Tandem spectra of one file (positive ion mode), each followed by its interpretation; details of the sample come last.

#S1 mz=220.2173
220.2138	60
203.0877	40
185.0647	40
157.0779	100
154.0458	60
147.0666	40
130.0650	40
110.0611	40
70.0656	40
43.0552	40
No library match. No confident formula. The spectrum may be mixed. tR 88 s.

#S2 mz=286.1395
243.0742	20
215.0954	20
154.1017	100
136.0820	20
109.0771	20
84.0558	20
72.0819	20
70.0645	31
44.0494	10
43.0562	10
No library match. No confident formula. By mass alone: 109.0771 C6H9N2+, 72.0819 C4H10N+, 70.0645 C4H8N+, 44.0494 C2H6N+. Commonly read as 70.0645 (proline immonium), though other structures fit. The spectrum may be mixed. tR 89 s.

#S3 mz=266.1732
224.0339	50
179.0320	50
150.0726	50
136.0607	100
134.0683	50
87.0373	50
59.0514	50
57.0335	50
Tentative composition C13H25NNaO3+. Another ion of the same compound would help confirm this. Some main peaks are unassigned, so the spectrum may be mixed. The spectrum may be mixed. tR 90 s.

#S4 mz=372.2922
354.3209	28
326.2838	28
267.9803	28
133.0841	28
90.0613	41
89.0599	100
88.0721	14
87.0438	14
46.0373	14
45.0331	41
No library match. No confident formula. By mass alone: 89.0599 C4H9O2+, 87.0438 C4H7O2+, 45.0331 C2H5O+. Commonly read as 89.0599 (polyethylene glycol unit), though other structures fit. The spectrum may be mixed. tR 90 s.

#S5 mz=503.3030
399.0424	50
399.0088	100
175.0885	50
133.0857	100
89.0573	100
Tentative composition C22H47O12+. Some main peaks are unassigned, so the spectrum may be mixed. tR 90 s.

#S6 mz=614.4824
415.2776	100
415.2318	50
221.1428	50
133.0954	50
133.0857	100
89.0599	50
Tentative composition C31H68NO10+. tR 90 s.

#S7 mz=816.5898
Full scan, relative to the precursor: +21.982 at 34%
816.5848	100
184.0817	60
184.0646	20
Tentative composition C46H84NNaO7P+. Another ion of the same compound would help confirm this. tR 93 s.

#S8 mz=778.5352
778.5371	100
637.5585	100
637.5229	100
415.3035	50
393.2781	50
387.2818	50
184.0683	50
Tentative composition C44H77NO8P+. Likely class: Glycerophospholipids. (p = 0.80) The spectrum may be mixed. tR 94 s.
Peaks: 637.5229: C42H69O4+; 637.5585: C43H73O3+; 778.5371: C44H77NO8P+ (precursor)

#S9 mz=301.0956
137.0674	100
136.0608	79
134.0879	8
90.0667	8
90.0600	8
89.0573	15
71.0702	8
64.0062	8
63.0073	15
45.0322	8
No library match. Formula candidates: C11H17N4O4S+ 0.08. By mass alone: 45.0322 C2H5O+. The spectrum may be mixed. tR 95 s.

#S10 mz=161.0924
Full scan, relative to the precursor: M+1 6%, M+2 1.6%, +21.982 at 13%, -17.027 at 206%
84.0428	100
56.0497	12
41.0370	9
C6H13N2O3+; most likely C6H12N2O3 as [M+H]+. No structure assigned. A better scan would help confirm this. (p = 0.88). tR 99 s.
Possible structures for C6H12N2O3 [M+H]+ (probability): Methyl 2,5-diamino-5-oxopentanoate, COC(=O)C(N)CCC(N)=O: 11%; other: 89%
Peaks: 41.0370: C3H5+; 56.0497: C3H6N+; 84.0428: C4H6NO+ (loss of C2H7NO2)

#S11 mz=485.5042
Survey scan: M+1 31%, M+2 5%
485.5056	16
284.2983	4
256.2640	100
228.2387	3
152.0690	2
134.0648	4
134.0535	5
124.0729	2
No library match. Formula candidates: C30H65N2O2+ 0.39. tR 99 s.

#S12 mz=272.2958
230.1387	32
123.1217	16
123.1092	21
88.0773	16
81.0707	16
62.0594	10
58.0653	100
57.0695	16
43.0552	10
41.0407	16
Tentative composition C17H38NO+. (p = 0.53) The spectrum may be mixed. tR 101 s.
Possible structures for C17H37NO [M+H]+ (probability): 3-tetradecoxypropan-1-amine, CCCCCCCCCCCCCCOCCCN: 39%; other: 61%
Peaks: 43.0552: C3H7+; 57.0695: C4H9+; 58.0653: C3H8N+; 62.0594: C2H8NO+; 81.0707: C6H9+

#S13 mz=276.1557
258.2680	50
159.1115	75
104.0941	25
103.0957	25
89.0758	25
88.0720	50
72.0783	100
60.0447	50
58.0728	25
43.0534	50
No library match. No confident formula. By mass alone: 60.0447 C2H6NO+, 43.0534 C3H7+. tR 102 s.

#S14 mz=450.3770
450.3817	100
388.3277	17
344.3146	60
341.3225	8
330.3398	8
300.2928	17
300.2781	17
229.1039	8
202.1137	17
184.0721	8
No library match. Formula candidates: C24H52NO6+ 0.16. tR 104 s.

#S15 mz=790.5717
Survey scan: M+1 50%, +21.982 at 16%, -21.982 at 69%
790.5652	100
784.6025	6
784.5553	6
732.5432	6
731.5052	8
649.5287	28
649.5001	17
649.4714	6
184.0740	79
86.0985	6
Probably PC O-38:7, C46H80NO7P, as [M+H]+. A better scan would help confirm this. (p = 0.88). tR 105 s.
Peaks: 649.5287: C40H74O4P+; 731.5052: C43H72O7P+ (loss of C3H9N); 790.5652: C46H81NO7P+ (precursor)

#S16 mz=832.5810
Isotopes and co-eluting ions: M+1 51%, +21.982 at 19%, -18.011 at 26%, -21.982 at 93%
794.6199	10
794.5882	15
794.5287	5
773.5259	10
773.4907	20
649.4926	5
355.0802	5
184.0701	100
Tentative composition C48H83NO8P+. tR 107 s.

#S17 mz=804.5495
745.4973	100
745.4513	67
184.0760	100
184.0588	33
C46H79NO8P+; most likely C46H78NO8P as [M+H]+. No structure assigned. (p = 0.81). tR 109 s.
Peaks: 184.0588: C8H10NO4+; 184.0760: C12H10NO+

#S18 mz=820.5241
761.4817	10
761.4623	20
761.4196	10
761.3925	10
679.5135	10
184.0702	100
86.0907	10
Tentative composition C44H80KNO8P+. Another ion of the same compound would help confirm this. The spectrum may be mixed. tR 110 s.

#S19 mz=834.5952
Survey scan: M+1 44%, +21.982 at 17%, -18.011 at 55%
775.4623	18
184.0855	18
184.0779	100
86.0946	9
Tentative composition C48H85NO8P+. tR 111 s.

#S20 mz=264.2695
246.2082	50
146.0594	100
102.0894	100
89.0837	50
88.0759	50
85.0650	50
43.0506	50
Ion formula C18H34N+; adduct and structure open. Possibly formed in the source. Some main peaks are unassigned, so the spectrum may be mixed. The spectrum may be mixed. tR 112 s.

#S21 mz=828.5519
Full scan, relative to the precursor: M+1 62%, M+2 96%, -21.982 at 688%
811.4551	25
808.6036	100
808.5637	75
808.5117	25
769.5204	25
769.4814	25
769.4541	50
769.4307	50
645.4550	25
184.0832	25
Tentative composition C46H80NNaO8P+. Another ion of the same compound would help confirm this. tR 113 s.

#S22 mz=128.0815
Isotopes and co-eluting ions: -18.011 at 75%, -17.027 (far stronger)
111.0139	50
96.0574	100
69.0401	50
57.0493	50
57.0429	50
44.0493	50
Tentative composition C5H10N3O+. Another ion of the same compound would help confirm this. Some main peaks are unassigned, so the spectrum may be mixed. tR 113 s.

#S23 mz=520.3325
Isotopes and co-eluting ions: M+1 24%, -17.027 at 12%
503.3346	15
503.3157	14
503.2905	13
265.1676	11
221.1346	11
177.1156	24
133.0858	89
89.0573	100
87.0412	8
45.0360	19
Ion formula C22H50NO12+; adduct and structure open. Another ion of the same compound would help confirm this. tR 114 s.

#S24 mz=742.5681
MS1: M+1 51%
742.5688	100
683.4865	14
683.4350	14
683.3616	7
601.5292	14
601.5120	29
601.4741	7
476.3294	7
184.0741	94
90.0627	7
C42H81NO7P+; most likely C42H80NO7P as [M+H]+. No structure assigned. Likely class: Glycerophospholipids. A better scan would help confirm this. (p = 0.82). tR 115 s.
Peaks: 601.5292: C36H74O4P+; 742.5688: C42H81NO7P+ (precursor)

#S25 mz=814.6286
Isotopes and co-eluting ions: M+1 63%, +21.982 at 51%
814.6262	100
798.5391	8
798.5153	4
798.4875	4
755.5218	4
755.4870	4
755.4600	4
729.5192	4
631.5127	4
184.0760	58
C46H89NO8P+; most likely C46H88NO8P as [M+H]+. No structure assigned. Likely class: Glycerophospholipids. (p = 0.83). tR 115 s.
Peaks: 184.0760: C12H10NO+; 814.6262: C46H89NO8P+ (precursor)

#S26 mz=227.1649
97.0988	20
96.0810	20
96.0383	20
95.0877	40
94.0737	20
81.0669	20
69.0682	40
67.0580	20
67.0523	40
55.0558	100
Tentative composition C13H23O3+. Another ion of the same compound would help confirm this. Some main peaks are unassigned, so the spectrum may be mixed. tR 116 s.

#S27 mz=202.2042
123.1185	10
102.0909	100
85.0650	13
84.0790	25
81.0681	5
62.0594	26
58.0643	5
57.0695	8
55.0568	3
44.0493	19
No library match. No confident formula. tR 117 s.

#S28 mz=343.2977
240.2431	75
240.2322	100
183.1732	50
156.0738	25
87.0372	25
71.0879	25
Tentative composition C19H39N2O3+. Likely class: Carboxylic acids and derivatives. (p = 0.66). tR 118 s.
Peaks: 183.1732: C12H23O+; 240.2322: C15H30NO+

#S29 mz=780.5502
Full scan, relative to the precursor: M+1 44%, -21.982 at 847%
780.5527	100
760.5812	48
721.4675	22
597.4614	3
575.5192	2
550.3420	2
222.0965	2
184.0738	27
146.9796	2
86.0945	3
Ion formula C42H80NNaO8P+; adduct and structure open. tR 120 s.

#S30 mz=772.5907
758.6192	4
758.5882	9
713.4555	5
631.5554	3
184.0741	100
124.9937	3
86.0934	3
C43H83NO8P+; most likely C43H82NO8P as [M+H]+. No structure assigned. Likely class: Glycerophospholipids. A better scan would help confirm this. (p = 0.91). tR 121 s.

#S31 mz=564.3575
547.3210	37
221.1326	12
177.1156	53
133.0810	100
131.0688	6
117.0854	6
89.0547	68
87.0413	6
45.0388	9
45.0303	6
Tentative composition C24H54NO13+. Another ion of the same compound would help confirm this. Some main peaks are unassigned, so the spectrum may be mixed. tR 122 s.

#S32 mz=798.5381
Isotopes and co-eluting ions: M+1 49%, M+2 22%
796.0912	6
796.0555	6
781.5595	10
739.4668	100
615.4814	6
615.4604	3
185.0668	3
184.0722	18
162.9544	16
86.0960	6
Probably PC 34:1, C42H82NO8P, as [M+K]+. (p = 0.72). tR 123 s.
Peaks: 86.0960: C5H12N+; 162.9544: C2H5KO4P+; 739.4668: C39H73KO8P+ (loss of C3H9N)

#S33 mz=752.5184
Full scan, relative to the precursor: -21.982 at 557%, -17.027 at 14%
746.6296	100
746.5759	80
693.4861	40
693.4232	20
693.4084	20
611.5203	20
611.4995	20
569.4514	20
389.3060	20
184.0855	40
Ion formula C40H76NNaO8P+; adduct and structure open. Another ion of the same compound would help confirm this. tR 125 s.

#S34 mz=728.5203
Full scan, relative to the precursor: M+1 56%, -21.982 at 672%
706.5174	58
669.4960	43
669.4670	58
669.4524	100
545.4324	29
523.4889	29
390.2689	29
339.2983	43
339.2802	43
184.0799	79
Ion formula C38H76NNaO8P+; adduct and structure open. Another ion of the same compound would help confirm this. tR 126 s.

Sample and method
Species: Homo sapiens
Mass spectrometer: ABI Sciex 6600 TripleTOF
Genotype: wild type
Strain: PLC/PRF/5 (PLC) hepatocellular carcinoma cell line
Material: Cultured cells
Run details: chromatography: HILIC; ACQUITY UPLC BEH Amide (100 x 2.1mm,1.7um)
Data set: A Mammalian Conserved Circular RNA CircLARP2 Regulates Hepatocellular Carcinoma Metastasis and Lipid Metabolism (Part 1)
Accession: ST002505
